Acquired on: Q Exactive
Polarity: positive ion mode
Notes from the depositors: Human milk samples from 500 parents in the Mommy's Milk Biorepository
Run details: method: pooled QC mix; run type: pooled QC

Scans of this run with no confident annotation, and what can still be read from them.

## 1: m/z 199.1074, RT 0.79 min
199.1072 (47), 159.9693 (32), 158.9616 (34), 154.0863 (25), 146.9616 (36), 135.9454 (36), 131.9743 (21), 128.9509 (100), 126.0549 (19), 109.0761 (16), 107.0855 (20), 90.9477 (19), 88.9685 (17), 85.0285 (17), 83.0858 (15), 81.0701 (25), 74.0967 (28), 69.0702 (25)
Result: Ion formula probably C9H15N2O3+. A better scan would help confirm this.

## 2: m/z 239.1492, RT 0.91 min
239.1483 (5, C10H23O6+ (precursor)), 200.8921 (4), 195.1231 (5, C8H19O5+), 163.0755 (9), 151.0964 (4, C6H15O4+), 148.0247 (4), 136.0756 (4), 135.0804 (4), 133.0860 (40, C6H13O3+), 119.0853 (5, C9H11+), 111.0441 (6, C6H7O2+), 105.0335 (6, C7H5O+), 90.9768 (4), 90.0630 (6), 89.0598 (100, C4H9O2+), 87.0440 (5, C4H7O2+), 84.9598 (6), 81.0336 (5, C5H5O+)
Result: Tentatively pentaethylene glycol, OCCOCCOCCOCCOCCO or a related isomer (C10H22O6, [M+H]+). Likely class: Organooxygen compounds.
Candidates for C10H22O6 [M+H]+, with the chance of each: 43% pentaethylene glycol, OCCOCCOCCOCCOCCO; 57% something else

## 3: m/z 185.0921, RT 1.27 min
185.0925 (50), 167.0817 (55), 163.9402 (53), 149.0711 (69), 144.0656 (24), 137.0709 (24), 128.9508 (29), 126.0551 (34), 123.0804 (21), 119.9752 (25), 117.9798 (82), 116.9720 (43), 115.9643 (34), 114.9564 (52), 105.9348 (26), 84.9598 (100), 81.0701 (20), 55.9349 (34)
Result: Ion formula C8H13N2O3+; adduct and structure open. Some main peaks are unassigned, so the spectrum may be mixed.

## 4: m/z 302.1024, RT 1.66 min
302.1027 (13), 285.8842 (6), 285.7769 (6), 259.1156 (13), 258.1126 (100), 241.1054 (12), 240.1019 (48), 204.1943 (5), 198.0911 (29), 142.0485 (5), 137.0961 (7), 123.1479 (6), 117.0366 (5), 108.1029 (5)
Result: Ranked ion formulas (unconfirmed): C16H16NO5+, score 0.93. Top candidate: [M+H]+ of C16H15NO5. Assuming C16H16NO5+: assigned ions: 258.1126 C15H16NO3+, 240.1019 C15H14NO2+, 198.0911 C13H12NO+. Mass differences fit CO2 to 258.1126.

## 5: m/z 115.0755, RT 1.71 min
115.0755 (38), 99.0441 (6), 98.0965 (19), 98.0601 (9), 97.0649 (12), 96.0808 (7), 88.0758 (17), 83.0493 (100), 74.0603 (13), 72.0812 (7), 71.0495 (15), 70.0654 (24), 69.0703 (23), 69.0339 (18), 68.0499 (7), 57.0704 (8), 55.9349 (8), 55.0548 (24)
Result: Mass differences fit CH4O to 83.0493, CH2O2 to 69.0703, C2H6O to 69.0339, C2H4O2 to 55.0548. Small ions: 99.0441 C5H7O2+, 97.0649 C6H9O+, 83.0493 C5H7O+, 74.0603 C3H8NO+, 71.0495 C4H7O+, 70.0654 C4H8N+, 69.0703 C5H9+, 69.0339 C4H5O+, 68.0499 C4H6N+, 57.0704 C4H9+.

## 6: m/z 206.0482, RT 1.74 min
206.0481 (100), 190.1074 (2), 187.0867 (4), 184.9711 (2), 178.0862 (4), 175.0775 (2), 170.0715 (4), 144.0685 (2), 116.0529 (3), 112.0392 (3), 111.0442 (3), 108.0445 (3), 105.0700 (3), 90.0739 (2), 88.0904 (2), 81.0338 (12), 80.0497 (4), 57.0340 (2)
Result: Mass differences fit HCl to 170.0715. Small ions: 170.0715 C10H8N3+, 112.0392 C5H6NO2+, 111.0442 C6H7O2+, 81.0338 C5H5O+, 80.0497 C5H6N+, 57.0340 C3H5O+.

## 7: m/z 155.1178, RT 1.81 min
155.1178 (14, C8H15N2O+ (precursor)), 138.0551 (18), 137.0599 (12), 128.1071 (26, C7H14NO+), 128.0704 (19), 127.0584 (13), 126.0552 (12), 114.0550 (20), 111.0441 (25), 110.0602 (20, C6H8NO+), 109.1013 (17), 109.0479 (14), 108.0444 (21), 97.0650 (25, C6H9O+), 95.0856 (14, C7H11+), 83.0493 (14, C5H7O+), 67.0546 (15, C5H7+), 58.0656 (100, C3H8N+)
Result: Likely formula C8H14N2O ([M+H]+, ion C8H15N2O+).

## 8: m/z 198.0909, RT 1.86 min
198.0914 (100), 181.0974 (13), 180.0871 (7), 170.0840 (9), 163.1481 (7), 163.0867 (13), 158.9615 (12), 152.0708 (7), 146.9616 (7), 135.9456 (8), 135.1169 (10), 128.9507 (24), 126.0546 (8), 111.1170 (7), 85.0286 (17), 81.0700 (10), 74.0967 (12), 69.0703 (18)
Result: Small ions: 135.1169 C10H15+, 81.0700 C6H9+, 74.0967 C4H12N+, 69.0703 C5H9+.

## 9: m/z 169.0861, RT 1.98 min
169.0861 (52, C9H13O3+ (precursor)), 152.0708 (18), 151.0869 (23), 151.0756 (19, C9H11O2+), 146.0299 (17), 128.0706 (14), 127.0755 (36, C7H11O2+), 126.0551 (29), 123.1170 (13), 123.0805 (55, C8H11O+), 111.0442 (100, C6H7O2+), 109.0649 (58, C7H9O+), 108.0444 (18), 107.0856 (15, C8H11+), 99.0805 (14, C6H11O+), 88.9527 (15), 81.0701 (30, C6H9+), 69.0339 (22, C4H5O+)
Result: Likely formula C9H12O3 ([M+H]+, ion C9H13O3+).
Candidates for C9H12O3 [M+H]+, with the chance of each: 14% methylhexahydrophthalic anhydride, CC12CCCCC1C(=O)OC2=O; 9% 2-(3-oxobutyl)cyclopentane-1,3-dione, CC(=O)CCC1C(=O)CCC1=O; 77% something else

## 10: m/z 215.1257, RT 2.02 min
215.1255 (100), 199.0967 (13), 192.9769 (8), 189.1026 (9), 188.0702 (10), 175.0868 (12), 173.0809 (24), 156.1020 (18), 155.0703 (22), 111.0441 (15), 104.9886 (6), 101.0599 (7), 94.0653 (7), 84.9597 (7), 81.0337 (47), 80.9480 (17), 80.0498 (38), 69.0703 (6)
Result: Ion formula C9H20NaO4+; adduct and structure open. Another ion of the same compound would help confirm this.

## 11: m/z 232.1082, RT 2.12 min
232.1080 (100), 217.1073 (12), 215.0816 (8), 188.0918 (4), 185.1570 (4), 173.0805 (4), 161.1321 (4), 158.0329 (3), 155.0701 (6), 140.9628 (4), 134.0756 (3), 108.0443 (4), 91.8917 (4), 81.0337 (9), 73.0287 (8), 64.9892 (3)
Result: Likely formula C12H13N3O2 ([M+H]+, ion C12H14N3O2+).

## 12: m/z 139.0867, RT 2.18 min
139.0866 (100, C7H11N2O+ (precursor)), 122.0601 (14, C7H8NO+), 121.0762 (7, C7H9N2+), 116.9719 (4), 112.0757 (5, C6H10NO+), 112.0394 (6), 111.9684 (24), 108.0443 (4, C6H6NO+), 96.0808 (5, C6H10N+), 95.0492 (6, C6H7O+), 94.0651 (12, C6H8N+), 83.0493 (5, C5H7O+), 82.0653 (4, C5H8N+), 81.0336 (6, C5H5O+), 74.0967 (15), 70.9421 (5), 67.0546 (4, C5H7+), 54.9474 (4)
Result: Ion formula C7H11N2O+; adduct and structure open.

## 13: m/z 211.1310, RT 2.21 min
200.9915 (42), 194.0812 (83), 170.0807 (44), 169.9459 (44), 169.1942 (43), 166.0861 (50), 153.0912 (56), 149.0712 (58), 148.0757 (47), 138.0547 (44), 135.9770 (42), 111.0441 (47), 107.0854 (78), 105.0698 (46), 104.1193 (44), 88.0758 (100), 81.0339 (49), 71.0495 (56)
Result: Ion formula probably C10H20NaO3+. Another ion of the same compound would help confirm this. Some main peaks are unassigned, so the spectrum may be mixed.

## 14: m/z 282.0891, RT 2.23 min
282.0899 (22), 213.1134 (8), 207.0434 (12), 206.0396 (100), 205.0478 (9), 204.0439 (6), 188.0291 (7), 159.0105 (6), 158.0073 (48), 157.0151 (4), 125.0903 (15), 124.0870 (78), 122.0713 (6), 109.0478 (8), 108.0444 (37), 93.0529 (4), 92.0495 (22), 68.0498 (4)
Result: Small ions: 124.0870 C6H10N3+, 122.0713 C6H8N3+, 108.0444 C6H6NO+, 92.0495 C6H6N+.

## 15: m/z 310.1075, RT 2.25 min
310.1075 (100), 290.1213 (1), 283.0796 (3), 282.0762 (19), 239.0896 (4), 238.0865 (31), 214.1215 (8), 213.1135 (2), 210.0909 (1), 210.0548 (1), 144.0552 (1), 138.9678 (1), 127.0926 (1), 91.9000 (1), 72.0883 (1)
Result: Ranked ion formulas (unconfirmed): C18H16NO4+, score 0.84. Top candidate: [M+H]+ of C18H15NO4. Assuming C18H16NO4+: main product ions: 282.0762 C16H12NO4+, 238.0865 C15H12NO2+, 210.0909 C14H12NO+, 210.0548 C13H8NO2+. Mass differences fit C2H4 to 282.0762.
